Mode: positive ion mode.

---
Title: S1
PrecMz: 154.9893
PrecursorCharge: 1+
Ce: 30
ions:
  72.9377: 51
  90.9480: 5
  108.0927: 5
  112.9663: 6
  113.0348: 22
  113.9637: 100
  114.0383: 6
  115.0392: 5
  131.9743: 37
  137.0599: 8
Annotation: Reads as inorganic or metal-containing ion. tR 31 s.

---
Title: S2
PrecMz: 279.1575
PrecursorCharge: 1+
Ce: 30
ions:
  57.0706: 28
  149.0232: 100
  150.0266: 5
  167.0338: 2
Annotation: [M+H]+ of C16H22O4; a weak lead is Dibutyl phthalate, CCCCOC(=O)c1ccccc1C(=O)OCCCC or something close to it. tR 32 s.
Structure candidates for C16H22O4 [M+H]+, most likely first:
  0.55 Dibutyl phthalate, CCCCOC(=O)c1ccccc1C(=O)OCCCC
  0.11 Diisobutyl phthalate, CC(C)COC(=O)c1ccccc1C(=O)OCC(C)C
  0.34 other
Assigned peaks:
  149.0232 C8H5O3+ (C8H18O lost)
  57.0706 C4H9+

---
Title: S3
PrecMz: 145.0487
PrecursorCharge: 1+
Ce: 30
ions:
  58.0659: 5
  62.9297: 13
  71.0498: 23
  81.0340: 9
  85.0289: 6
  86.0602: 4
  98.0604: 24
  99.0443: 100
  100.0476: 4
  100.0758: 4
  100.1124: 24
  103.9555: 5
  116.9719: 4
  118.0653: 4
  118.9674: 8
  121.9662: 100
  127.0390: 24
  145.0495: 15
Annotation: Composition C6H9O4+; not identified further. tR 32 s.

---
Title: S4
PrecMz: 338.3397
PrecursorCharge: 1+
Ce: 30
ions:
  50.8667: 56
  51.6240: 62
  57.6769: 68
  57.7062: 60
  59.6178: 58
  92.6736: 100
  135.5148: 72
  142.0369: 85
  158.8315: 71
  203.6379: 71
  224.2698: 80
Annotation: Tentative composition C22H44NO+. This scan alone may not settle the call. Some main peaks are unassigned, so the spectrum may be mixed. tR 32 s.

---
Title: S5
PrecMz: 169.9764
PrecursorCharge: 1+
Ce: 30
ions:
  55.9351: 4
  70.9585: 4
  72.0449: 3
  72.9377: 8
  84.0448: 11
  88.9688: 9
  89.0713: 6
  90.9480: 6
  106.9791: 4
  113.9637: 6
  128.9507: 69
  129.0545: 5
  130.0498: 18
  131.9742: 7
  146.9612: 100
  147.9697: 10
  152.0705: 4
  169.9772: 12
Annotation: Reads as iron adduct ion (FeC4H6N2O2+). tR 32 s.

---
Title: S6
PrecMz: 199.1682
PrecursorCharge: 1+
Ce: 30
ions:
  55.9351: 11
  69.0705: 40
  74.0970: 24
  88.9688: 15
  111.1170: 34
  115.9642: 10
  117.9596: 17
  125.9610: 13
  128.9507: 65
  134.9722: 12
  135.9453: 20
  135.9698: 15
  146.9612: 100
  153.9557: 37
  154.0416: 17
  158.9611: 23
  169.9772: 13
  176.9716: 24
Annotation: Composition C12H23O2+; not identified further. Some main peaks are unassigned, so the spectrum may be mixed. tR 33 s.

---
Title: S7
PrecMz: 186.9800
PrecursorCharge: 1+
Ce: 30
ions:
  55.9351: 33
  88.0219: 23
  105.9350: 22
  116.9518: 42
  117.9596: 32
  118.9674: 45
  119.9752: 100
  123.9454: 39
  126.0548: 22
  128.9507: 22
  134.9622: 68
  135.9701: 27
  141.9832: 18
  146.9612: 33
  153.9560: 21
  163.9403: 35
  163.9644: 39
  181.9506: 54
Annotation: Reads as inorganic or metal-containing ion. tR 33 s.

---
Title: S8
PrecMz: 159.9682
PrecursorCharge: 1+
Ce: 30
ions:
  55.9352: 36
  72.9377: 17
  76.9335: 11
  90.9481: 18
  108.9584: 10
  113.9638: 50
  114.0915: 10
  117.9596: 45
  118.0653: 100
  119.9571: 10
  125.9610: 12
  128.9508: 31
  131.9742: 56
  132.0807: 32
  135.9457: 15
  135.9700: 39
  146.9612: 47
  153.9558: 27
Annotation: Reads as inorganic or metal-containing ion. tR 33 s.

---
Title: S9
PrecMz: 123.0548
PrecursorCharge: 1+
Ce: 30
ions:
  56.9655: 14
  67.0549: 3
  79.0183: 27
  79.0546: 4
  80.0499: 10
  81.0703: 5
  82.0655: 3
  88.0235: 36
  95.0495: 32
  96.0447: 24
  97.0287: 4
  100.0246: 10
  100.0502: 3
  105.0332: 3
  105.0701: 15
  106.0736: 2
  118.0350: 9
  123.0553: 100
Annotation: Composition C6H7N2O+; not identified further. tR 33 s.

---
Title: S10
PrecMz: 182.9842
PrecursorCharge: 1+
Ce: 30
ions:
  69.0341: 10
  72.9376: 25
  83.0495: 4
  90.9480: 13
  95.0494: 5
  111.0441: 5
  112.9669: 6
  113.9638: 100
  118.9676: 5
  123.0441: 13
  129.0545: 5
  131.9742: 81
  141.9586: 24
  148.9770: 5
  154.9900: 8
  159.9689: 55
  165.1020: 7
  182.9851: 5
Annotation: Reads as inorganic or metal-containing ion. tR 34 s.

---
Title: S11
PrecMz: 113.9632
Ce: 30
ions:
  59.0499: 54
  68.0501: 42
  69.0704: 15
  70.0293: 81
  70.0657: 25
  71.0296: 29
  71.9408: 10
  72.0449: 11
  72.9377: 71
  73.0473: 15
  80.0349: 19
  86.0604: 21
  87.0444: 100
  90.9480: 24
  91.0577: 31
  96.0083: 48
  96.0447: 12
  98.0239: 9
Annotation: Not annotated. tR 34 s.

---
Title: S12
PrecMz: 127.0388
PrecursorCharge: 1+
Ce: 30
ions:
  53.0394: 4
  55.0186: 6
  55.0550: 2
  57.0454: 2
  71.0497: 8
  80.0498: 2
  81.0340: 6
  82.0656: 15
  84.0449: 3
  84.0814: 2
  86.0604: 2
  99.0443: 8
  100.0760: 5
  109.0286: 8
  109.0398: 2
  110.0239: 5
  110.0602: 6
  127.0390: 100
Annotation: Losses from the precursor: H2O to 109.0286, CO to 99.0443, CH2O2 to 81.0340, C2H2O3 to 53.0394. Low-mass fragments fit 109.0286 C6H5O2+, 99.0443 C5H7O2+, 81.0340 C5H5O+, 71.0497 C4H7O+, 57.0454 C2H5N2+, 55.0550 C4H7+. tR 34 s.

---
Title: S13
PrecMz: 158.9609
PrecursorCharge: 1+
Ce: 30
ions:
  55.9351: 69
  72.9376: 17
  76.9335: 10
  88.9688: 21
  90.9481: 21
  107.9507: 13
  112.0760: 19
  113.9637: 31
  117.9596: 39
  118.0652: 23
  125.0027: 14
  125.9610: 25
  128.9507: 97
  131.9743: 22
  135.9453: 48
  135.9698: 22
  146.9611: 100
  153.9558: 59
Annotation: Reads as inorganic or metal-containing ion. tR 34 s.

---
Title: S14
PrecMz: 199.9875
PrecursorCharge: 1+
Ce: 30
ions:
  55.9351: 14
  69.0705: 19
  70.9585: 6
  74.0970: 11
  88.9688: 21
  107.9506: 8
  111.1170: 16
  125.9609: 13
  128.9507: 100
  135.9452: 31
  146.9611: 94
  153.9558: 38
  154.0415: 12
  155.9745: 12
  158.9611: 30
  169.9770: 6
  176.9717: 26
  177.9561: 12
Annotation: Reads as inorganic or metal-containing ion. tR 34 s.

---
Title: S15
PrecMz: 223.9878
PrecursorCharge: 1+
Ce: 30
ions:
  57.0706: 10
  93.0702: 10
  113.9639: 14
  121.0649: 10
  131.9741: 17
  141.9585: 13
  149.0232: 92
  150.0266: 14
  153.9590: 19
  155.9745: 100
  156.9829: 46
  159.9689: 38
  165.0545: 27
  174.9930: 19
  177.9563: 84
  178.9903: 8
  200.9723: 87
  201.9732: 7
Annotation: Reads as inorganic or metal-containing ion. tR 35 s.

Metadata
Organism or sample type: Mus musculus
Instrument: Thermo Q Exactive Orbitrap
Study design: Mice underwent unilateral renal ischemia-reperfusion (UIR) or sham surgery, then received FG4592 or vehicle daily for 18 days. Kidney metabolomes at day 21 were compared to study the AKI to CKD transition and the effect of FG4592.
Strain: C57BL/6
Time: day 21 after surgery
Method: positive mode
Material: kidney
Treatment: sham surgery
Dataset: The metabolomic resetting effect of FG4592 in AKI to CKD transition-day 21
